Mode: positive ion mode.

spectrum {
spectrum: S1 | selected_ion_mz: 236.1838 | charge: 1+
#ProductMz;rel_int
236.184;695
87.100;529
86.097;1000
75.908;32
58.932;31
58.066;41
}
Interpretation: Ion C14H23N2O+, likely [M+H]+ of C14H22N2O; structure open. The selected precursor is its M+1 isotope peak. (p = 0.92). RT 15.4 min.

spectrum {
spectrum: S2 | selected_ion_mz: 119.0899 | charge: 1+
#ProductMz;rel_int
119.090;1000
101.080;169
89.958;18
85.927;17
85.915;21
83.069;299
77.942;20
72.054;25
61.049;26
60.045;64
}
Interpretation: Losses from the precursor: H2O to 101.080, 2 H2O to 83.069. RT 16.9 min.

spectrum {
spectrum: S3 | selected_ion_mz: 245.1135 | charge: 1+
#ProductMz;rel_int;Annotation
245.113;1000;C10H17N2O5+ precursor
230.090;32;C9H14N2O5+•
227.102;29;C10H15N2O4+ (H2O lost)
186.100;41;
184.085;13;C8H12N2O3+•
183.076;7;C8H11N2O3+ (C2H6O2 lost)
150.079;29;C8H10N2O+•
138.055;12;C7H8NO2+
137.071;62;C7H9N2O+
110.061;17;C6H8NO+
}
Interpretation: [M+H]+ of C10H16N2O5, probably palythine, COC1C(=N)CC(O)(CO)CC1=NCC(=O)O. Likely class: Carboxylic acids and derivatives. (p = 0.90). RT 10.9 min.
Possible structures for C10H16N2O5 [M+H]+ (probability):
- palythine, COC1C(=N)CC(O)(CO)CC1=NCC(=O)O: 0.90
- something else: 0.10

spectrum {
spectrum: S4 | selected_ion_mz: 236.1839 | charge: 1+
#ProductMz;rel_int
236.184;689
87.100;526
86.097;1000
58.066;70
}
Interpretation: Ion C14H23N2O+, likely [M+H]+ of C14H22N2O; structure open. The selected precursor is its M+1 isotope peak. (p = 0.92). RT 29.0 min.

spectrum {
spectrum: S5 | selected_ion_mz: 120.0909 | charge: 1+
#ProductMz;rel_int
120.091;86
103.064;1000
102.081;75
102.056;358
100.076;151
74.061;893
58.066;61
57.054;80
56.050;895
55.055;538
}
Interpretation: Losses from the precursor: NH3 to 103.064. By mass alone: 74.061 C3H8NO+, 58.066 C3H8N+, 55.055 C4H7+. The spectrum may be mixed. RT 12.0 min.

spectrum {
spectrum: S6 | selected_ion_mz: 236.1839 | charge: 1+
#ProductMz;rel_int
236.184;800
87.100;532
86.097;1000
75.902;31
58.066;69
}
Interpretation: Ion C14H23N2O+, likely [M+H]+ of C14H22N2O; structure open. The selected precursor is its M+1 isotope peak. (p = 0.92). RT 25.1 min.

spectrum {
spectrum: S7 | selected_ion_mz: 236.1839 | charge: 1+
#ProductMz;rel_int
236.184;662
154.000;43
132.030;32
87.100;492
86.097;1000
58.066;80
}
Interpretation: Ion C14H23N2O+, likely [M+H]+ of C14H22N2O; structure open. The selected precursor is its M+1 isotope peak. (p = 0.92). RT 18.5 min.

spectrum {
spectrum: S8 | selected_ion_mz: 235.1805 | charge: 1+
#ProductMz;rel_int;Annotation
235.181;473;C14H23N2O+ precursor
86.097;1000;C5H12N+
58.066;60;C3H8N+
}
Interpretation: Ion C14H23N2O+, likely [M+H]+ of C14H22N2O; structure open. (p = 0.99). RT 26.3 min.

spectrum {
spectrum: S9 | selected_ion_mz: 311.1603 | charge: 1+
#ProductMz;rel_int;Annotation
311.160;1000;C15H23N2O5+ precursor
194.081;367;C10H12NO3+
148.076;60;C9H10NO+
120.057;128;C8H8O+•
118.087;711;C5H12NO2+
105.070;59;C8H9+
101.060;158;C5H9O2+
91.055;63;C7H7+
56.050;63;C3H6N+
55.055;65;C4H7+
}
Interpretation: Ion formula probably C15H23N2O5+. Another ion of the same compound would help confirm this. (p = 0.76). RT 12.6 min.

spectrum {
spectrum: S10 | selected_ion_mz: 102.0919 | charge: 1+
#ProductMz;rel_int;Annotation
102.092;879;C5H12NO+ precursor
84.081;1000;C5H10N+ (H2O lost)
82.066;43;
}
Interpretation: Ion formula probably C5H12NO+. (p = 0.53). RT 18.3 min.

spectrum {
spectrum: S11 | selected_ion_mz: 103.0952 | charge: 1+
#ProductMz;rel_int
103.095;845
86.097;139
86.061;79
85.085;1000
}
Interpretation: Losses from the precursor: H2O to 85.085. RT 18.0 min.

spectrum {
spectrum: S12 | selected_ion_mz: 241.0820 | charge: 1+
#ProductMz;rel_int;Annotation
241.082;89;C10H13N2O5+ precursor
224.055;1000;C10H10NO5+ (NH3 lost)
223.071;401;C10H11N2O4+ (H2O lost)
162.055;78;C9H8NO2+ (CH5NO3 lost)
138.019;98;C6H4NO3+
119.025;53;
87.045;114;C4H7O2+
}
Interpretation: Ion C10H13N2O5+, likely [M+H]+ of C10H12N2O5; structure open. (p = 0.87). RT 11.5 min.

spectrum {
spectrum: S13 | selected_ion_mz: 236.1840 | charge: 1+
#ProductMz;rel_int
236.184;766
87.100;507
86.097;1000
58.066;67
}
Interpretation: Ion C14H23N2O+, likely [M+H]+ of C14H22N2O; structure open. The selected precursor is its M+1 isotope peak. (p = 0.92). RT 21.2 min.

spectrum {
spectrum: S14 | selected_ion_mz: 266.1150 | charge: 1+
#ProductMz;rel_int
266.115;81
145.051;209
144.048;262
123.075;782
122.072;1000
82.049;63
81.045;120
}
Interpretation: [M]+ of C12H17N4OS, probably Thiamine, Cc1ncc(C[n+]2csc(CCO)c2C)c(N)n1. The selected precursor is its M+1 isotope peak. (p = 0.77). RT 16.3 min.

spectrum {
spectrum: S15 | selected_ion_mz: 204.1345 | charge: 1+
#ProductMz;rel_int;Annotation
204.134;68;C8H18N3O3+ precursor
112.087;500;C5H10N3+ (C3H8O3 lost)
70.066;1000;C4H8N+
}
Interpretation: Ion formula probably C8H18N3O3+. Another ion of the same compound would help confirm this. (p = 0.82). RT 17.3 min.

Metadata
Species: Homo sapiens
Mass spectrometer: Thermo Q Exactive HF hybrid Orbitrap
Clinical group: peanut allergic
Material: feces
Sample: chromatography: HILIC; SeQuant ZIC-pHILIC (150 x 2.1 mm,5um); allergic infant: Allergic 8 yrs
Project: Stool global metabolite levels in peanut allergy (Part 2)
